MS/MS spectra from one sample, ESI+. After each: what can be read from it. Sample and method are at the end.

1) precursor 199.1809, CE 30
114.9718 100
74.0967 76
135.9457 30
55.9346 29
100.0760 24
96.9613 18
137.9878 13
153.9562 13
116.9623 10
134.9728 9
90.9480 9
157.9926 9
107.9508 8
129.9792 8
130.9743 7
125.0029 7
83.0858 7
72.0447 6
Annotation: Ion C11H23N2O+, likely [M+H]+ of C11H22N2O; structure open. Much of the strong signal is not assigned to this ion.

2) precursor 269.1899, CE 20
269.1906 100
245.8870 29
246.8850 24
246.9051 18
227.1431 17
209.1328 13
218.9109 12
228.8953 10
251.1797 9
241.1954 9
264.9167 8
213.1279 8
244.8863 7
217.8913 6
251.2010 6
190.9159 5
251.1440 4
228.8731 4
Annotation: Best ion formula, uncertain: C19H25O+. May be an in-source fragment.

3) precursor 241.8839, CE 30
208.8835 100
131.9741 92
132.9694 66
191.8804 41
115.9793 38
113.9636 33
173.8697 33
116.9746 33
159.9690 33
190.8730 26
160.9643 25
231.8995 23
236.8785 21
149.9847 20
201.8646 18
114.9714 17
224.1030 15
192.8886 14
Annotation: Likely inorganic or metal-containing ion. This scan alone may not settle the call.

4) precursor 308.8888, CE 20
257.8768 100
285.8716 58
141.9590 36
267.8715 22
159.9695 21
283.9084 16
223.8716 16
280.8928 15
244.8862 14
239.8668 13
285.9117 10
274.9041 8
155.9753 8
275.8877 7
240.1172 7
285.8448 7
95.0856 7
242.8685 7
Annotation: Likely inorganic or metal-containing ion.

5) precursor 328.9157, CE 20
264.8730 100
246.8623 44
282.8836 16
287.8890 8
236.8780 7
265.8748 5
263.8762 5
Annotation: Likely inorganic or metal-containing ion.

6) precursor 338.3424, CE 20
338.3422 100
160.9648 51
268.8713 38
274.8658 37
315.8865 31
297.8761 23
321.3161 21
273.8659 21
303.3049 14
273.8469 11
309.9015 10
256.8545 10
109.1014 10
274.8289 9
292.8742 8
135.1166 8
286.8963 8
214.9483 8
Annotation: Precursor loses NH3 to 321.3161, H2O + NH3 to 303.3049. Low-mass fragments fit 135.1166 C10H15+, 109.1014 C8H13+. Formula: undetermined. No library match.

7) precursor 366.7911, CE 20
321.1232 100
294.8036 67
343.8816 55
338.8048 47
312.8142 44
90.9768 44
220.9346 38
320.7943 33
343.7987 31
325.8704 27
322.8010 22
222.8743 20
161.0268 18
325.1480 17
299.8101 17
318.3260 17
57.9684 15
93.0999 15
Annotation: Likely inorganic or metal-containing ion.

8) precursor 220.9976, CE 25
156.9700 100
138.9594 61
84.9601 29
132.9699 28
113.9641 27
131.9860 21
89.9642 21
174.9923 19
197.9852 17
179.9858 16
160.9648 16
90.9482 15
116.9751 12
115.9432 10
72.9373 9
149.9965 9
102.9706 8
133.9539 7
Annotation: Likely inorganic or metal-containing ion.

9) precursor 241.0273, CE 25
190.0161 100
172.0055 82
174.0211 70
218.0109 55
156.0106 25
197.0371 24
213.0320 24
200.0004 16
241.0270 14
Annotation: Likely iron adduct ion: FeC8H13N2O3+.

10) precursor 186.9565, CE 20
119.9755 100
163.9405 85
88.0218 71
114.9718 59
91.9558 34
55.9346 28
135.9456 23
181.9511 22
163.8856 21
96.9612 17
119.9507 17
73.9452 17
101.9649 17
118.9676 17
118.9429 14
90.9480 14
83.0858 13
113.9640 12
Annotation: Likely inorganic or metal-containing ion.

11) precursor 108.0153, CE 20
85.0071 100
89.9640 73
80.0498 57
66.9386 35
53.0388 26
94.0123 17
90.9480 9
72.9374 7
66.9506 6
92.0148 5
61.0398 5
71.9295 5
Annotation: Formula: undetermined. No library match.

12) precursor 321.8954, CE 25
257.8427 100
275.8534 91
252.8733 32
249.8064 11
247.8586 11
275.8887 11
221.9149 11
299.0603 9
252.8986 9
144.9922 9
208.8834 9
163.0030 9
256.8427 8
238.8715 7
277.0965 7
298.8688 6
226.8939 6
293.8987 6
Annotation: Likely inorganic or metal-containing ion.

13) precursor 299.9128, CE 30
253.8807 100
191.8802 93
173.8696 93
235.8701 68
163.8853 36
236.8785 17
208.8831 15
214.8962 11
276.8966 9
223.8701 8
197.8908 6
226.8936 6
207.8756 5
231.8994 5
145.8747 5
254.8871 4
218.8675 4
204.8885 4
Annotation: Likely inorganic or metal-containing ion.

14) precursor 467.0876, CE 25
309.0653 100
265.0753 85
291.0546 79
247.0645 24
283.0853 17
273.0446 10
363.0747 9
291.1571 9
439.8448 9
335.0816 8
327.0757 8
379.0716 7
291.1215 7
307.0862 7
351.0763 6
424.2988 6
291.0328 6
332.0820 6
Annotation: Precursor loses C6H8O6 to 291.0546. Formula: undetermined. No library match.

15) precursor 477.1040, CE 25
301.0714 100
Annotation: Best ion formula, uncertain: C22H21O12+.
Peak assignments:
  m/z 301.0714 C16H13O6+
Possible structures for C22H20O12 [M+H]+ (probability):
  6-O-Methylscutellarin, COc1c(OC2OC(C(=O)O)C(O)C(O)C2O)cc2oc(-c3ccc(O)cc3)cc(=O)c2c1O, p=7%
  Diosmetin 7-glucuronide, COc1ccc(-c2cc(=O)c3c(O)cc(OC4OC(C(=O)O)C(O)C(O)C4O)cc3o2)cc1O, p=5%
  Cc1c(OC2OC(C(=O)O)C(O)C(O)C2O)c(O)c(O)c2c(=O)cc(-c3ccc(O)cc3)oc12, p=4%
  Chrysoeriol glucuronide, COc1cc(-c2cc(=O)c3c(O)cc(OC4OC(C(=O)O)C(O)C(O)C4O)cc3o2)ccc1O, p=4%
  Cc1cc(O)ccc1-c1cc(=O)c2c(O)c(O)c(OC3OC(C(=O)O)C(O)C(O)C3O)cc2o1, p=3%
  not listed, p=77%

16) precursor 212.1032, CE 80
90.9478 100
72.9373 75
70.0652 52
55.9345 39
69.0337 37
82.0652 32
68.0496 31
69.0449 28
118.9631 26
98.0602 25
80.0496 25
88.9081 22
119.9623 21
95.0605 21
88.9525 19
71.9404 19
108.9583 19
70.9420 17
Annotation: Best ion formula, uncertain: C9H14N3O3+. Much of the strong signal is not assigned to this ion.

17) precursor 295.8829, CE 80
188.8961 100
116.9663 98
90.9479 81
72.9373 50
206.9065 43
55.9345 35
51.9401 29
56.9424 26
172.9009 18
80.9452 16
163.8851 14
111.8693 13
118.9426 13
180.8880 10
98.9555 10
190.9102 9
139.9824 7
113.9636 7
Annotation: Likely inorganic or metal-containing ion.

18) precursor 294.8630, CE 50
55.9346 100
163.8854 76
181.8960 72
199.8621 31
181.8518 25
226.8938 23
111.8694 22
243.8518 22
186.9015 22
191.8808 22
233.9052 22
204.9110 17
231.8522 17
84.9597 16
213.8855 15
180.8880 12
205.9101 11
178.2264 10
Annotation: Likely inorganic or metal-containing ion.

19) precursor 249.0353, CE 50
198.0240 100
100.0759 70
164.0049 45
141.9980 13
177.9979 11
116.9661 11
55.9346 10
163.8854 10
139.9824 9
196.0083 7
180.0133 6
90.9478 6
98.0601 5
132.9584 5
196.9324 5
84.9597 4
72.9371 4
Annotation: Formula: undetermined. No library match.

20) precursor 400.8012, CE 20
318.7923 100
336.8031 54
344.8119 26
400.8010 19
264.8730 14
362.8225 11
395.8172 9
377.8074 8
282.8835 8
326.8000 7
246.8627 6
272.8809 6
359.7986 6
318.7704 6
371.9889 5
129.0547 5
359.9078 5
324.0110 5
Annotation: Likely inorganic or metal-containing ion.

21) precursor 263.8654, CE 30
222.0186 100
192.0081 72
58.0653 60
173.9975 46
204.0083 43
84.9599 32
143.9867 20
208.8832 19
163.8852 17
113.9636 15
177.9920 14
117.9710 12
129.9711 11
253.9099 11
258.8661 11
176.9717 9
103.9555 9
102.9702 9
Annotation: Low-mass fragments fit 58.0653 C3H8N+. Formula: undetermined. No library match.

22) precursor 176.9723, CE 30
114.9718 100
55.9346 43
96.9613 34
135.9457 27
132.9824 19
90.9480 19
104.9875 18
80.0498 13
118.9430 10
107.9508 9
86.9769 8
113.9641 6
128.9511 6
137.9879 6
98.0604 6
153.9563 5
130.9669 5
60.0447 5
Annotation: Likely inorganic or metal-containing ion.

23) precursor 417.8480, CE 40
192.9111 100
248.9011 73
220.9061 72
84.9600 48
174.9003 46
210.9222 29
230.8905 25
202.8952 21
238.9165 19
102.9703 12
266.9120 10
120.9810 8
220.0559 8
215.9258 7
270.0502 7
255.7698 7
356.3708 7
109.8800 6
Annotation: Likely inorganic or metal-containing ion.

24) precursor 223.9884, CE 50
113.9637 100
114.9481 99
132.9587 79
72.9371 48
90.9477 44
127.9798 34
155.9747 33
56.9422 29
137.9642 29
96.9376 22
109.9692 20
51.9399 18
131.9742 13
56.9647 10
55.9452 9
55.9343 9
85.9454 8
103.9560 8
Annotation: Likely inorganic or metal-containing ion.

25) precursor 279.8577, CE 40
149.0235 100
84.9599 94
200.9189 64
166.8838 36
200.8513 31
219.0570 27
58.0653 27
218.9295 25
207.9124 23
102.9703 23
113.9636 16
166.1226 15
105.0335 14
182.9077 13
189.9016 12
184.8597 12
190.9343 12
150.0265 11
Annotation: Likely inorganic or metal-containing ion.

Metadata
Source given for the study: Homo sapiens
Title: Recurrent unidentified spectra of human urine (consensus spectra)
